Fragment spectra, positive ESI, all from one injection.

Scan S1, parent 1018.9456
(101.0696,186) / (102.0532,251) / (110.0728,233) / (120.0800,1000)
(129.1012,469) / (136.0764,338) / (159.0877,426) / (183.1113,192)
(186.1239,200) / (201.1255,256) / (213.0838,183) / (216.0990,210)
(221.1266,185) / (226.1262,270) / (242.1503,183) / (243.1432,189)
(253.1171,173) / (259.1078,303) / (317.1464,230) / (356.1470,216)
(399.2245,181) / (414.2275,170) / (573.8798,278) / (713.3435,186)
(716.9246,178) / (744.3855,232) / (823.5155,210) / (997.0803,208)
Fragments with one fitting formula: 136.0764 C8H10NO+, 101.0696 C4H9N2O+. Often a marker: 136.0764 (tyrosine immonium); isomers are possible. No confident formula. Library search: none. Retention 6.7 min.

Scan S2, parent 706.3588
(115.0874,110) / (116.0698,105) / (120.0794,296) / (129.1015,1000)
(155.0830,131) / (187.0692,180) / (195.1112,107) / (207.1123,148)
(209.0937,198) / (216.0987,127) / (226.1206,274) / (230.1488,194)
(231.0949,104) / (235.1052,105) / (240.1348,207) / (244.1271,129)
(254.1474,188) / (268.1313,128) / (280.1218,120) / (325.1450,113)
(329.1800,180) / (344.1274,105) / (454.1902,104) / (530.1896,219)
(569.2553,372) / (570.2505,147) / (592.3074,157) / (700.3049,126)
Fragments with one fitting formula: 116.0698 C5H10NO2+, 115.0874 C5H11N2O+. No confident formula. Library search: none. Retention 3.9 min.

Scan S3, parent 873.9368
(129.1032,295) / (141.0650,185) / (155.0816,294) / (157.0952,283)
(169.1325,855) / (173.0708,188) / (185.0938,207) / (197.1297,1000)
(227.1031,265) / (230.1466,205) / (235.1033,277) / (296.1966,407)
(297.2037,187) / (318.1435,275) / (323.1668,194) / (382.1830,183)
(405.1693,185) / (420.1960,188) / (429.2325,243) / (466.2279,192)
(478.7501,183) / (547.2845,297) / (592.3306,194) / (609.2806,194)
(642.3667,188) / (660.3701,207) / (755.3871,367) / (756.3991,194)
Fragments with one fitting formula: 129.1032 C6H13N2O+. No confident formula. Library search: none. Retention 4.3 min.

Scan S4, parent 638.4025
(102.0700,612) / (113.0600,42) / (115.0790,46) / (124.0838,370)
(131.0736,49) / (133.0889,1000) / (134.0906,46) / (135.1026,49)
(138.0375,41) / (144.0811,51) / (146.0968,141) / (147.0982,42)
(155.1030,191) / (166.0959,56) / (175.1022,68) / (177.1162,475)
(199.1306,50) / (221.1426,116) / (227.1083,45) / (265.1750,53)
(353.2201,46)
Fragments with one fitting formula: 146.0968 C10H12N+, 144.0811 C10H10N+. No confident formula. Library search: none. Retention 5.6 min.

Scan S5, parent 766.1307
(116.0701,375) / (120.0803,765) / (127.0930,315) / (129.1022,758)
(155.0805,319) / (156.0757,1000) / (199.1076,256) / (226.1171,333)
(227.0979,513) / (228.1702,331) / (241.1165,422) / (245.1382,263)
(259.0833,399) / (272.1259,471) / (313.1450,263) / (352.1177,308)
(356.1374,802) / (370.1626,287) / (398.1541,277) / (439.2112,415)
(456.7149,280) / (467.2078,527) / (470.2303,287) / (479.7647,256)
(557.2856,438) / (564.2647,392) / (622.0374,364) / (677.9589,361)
Fragments with one fitting formula: 120.0803 C8H10N+, 116.0701 C5H10NO2+. Often a marker: 120.0803 (phenylalanine immonium); isomers are possible. No confident formula. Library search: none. Retention 4.3 min.

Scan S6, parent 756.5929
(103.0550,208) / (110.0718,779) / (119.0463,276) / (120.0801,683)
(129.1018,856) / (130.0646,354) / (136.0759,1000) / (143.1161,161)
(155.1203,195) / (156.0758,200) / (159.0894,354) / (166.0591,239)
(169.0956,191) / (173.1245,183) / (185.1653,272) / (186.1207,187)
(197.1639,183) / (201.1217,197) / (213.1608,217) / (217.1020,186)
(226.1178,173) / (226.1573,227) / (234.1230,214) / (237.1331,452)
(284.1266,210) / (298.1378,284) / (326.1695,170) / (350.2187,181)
Fragments with one fitting formula: 130.0646 C9H8N+, 120.0801 C8H10N+, 103.0550 C8H7+. Often a marker: 130.0646 (indole methylene), 120.0801 (phenylalanine immonium); isomers are possible. No confident formula. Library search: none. Retention 6.8 min.

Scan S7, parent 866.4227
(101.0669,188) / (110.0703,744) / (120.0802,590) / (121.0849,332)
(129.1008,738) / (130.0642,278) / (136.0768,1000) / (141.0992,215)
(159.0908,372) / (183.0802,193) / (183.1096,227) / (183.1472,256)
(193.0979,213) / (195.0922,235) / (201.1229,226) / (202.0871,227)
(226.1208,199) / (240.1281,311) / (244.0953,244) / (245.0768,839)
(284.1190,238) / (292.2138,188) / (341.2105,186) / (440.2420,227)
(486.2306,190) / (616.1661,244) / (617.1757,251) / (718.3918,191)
Fragments with one fitting formula: 121.0849 C5H13O3+, 120.0802 C8H10N+. Often a marker: 120.0802 (phenylalanine immonium); isomers are possible. No confident formula. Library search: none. Retention 7.4 min.

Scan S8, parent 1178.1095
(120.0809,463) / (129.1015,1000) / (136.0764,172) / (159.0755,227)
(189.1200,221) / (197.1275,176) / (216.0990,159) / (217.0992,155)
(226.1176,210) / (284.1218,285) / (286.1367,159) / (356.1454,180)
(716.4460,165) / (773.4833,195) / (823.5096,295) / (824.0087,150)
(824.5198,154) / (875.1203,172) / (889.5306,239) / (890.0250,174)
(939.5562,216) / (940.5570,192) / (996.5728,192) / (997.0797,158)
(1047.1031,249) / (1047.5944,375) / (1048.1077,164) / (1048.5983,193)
Fragments with one fitting formula: 136.0764 C8H10NO+, 120.0809 C8H10N+. Often a marker: 136.0764 (tyrosine immonium), 120.0809 (phenylalanine immonium); isomers are possible. No confident formula. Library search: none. Retention 6.7 min.

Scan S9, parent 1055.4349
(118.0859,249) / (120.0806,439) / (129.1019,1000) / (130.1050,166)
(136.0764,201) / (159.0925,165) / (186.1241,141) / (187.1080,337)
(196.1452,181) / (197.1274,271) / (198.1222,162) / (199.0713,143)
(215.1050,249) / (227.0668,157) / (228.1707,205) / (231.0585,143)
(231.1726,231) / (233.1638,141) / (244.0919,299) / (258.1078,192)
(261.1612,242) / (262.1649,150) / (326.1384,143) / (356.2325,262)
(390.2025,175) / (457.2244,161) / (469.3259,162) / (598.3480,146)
Fragments with one fitting formula: 136.0764 C8H10NO+, 120.0806 C8H10N+, 118.0859 C5H12NO2+. Often a marker: 136.0764 (tyrosine immonium), 120.0806 (phenylalanine immonium); isomers are possible. No confident formula. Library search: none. Retention 6.4 min.

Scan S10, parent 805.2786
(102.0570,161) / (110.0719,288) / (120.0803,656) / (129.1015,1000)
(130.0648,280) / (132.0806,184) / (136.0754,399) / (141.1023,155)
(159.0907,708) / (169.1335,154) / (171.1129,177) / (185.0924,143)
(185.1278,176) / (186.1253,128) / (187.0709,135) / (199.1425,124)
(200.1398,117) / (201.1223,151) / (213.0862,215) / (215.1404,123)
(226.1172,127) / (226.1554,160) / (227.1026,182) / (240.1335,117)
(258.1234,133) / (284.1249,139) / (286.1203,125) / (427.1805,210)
Fragments with one fitting formula: 132.0806 C9H10N+, 130.0648 C9H8N+, 120.0803 C8H10N+. Often a marker: 130.0648 (indole methylene), 120.0803 (phenylalanine immonium); isomers are possible. No confident formula. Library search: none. Retention 7.1 min.

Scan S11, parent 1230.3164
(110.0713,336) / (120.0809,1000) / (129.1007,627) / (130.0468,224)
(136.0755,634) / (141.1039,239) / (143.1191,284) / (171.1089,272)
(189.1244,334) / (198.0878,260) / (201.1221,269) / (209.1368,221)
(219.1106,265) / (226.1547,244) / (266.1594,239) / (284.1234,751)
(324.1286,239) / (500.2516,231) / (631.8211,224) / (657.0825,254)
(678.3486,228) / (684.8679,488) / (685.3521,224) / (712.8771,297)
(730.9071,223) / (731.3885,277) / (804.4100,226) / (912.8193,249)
Fragments with one fitting formula: 120.0809 C8H10N+. Often a marker: 120.0809 (phenylalanine immonium); isomers are possible. No confident formula. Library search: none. Retention 6.7 min.

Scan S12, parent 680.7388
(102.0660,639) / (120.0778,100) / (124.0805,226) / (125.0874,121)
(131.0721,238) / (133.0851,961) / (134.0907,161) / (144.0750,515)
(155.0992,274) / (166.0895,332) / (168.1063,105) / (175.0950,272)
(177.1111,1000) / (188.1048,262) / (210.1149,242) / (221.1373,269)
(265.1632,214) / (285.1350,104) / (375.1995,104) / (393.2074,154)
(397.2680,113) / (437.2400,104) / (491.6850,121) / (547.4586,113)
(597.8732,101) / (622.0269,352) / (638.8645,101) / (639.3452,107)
Fragments with one fitting formula: 144.0750 C5H10N3O2+. No confident formula. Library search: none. Retention 5.7 min.

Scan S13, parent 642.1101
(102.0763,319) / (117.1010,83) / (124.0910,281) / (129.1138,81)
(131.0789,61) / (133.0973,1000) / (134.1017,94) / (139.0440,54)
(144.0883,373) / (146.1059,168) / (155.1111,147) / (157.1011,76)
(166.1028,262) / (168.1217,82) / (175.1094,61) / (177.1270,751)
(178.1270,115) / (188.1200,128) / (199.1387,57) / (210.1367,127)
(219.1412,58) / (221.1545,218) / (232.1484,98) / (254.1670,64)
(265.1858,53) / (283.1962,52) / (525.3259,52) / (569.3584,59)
Fragments with one fitting formula: 157.1011 C12H13+, 117.1010 C5H13N2O+. No confident formula. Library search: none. Retention 5.6 min.

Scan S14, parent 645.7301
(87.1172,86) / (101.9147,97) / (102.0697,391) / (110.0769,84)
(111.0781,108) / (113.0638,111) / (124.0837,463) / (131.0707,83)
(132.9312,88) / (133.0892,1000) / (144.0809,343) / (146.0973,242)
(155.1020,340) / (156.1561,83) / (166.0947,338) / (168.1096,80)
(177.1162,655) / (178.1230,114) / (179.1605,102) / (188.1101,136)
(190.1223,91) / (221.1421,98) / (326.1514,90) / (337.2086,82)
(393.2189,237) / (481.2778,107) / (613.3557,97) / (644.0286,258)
Fragments with one fitting formula: 144.0809 C10H10N+, 87.1172 C6H15+. No confident formula. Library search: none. Retention 5.7 min.

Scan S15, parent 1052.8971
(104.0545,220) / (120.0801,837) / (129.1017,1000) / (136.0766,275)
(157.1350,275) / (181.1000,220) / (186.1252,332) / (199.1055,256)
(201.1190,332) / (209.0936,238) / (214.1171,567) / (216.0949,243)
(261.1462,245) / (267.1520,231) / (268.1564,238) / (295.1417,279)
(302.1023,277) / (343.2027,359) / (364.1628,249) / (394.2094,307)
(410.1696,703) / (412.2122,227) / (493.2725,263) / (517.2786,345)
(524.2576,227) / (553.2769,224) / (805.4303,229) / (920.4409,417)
Fragments with one fitting formula: 136.0766 C8H10NO+. Often a marker: 136.0766 (tyrosine immonium); isomers are possible. No confident formula. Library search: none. Retention 5.9 min.

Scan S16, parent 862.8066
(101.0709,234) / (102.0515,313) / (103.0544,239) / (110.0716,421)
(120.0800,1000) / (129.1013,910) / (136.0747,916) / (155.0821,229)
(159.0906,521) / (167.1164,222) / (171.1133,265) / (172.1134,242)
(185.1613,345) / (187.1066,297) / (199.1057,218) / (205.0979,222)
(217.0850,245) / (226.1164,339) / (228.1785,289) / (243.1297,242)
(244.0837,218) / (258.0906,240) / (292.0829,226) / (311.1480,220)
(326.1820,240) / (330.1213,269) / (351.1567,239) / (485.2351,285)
Fragments with one fitting formula: 103.0544 C8H7+, 101.0709 C4H9N2O+. No confident formula. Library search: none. Retention 6.4 min.

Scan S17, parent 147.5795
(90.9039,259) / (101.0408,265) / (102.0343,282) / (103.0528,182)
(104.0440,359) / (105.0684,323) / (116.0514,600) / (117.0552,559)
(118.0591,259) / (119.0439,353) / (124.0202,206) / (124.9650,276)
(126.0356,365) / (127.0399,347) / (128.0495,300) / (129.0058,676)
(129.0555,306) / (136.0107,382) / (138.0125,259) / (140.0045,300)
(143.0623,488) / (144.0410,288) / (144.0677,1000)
No confident formula. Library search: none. Retention 1.5 min.

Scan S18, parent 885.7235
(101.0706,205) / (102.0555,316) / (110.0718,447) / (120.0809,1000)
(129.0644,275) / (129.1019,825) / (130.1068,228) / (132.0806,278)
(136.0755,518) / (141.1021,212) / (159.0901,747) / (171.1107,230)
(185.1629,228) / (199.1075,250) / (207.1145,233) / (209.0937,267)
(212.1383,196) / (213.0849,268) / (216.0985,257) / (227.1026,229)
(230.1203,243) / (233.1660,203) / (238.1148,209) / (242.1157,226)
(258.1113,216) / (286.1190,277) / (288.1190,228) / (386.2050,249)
Fragments with one fitting formula: 132.0806 C9H10N+, 120.0809 C8H10N+, 102.0555 C4H8NO2+, 101.0706 C4H9N2O+. Often a marker: 120.0809 (phenylalanine immonium); isomers are possible. No confident formula. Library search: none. Retention 7.1 min.

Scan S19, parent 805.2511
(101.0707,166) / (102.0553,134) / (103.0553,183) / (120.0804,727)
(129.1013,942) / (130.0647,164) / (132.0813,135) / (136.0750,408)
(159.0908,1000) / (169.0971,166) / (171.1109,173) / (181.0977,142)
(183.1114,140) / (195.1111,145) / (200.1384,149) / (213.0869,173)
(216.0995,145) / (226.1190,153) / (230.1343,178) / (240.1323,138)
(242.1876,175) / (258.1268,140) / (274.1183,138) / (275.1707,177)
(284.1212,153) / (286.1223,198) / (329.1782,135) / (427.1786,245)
Fragments with one fitting formula: 132.0813 C9H10N+, 130.0647 C9H8N+, 120.0804 C8H10N+, 102.0553 C4H8NO2+, 101.0707 C4H9N2O+. Often a marker: 130.0647 (indole methylene), 120.0804 (phenylalanine immonium); isomers are possible. No confident formula. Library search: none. Retention 7.1 min.

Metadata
Sample origin: Homo sapiens
Acquired on: maXis
Method: aqueous extract, maXis
Material: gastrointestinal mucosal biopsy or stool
Study: Human dataset
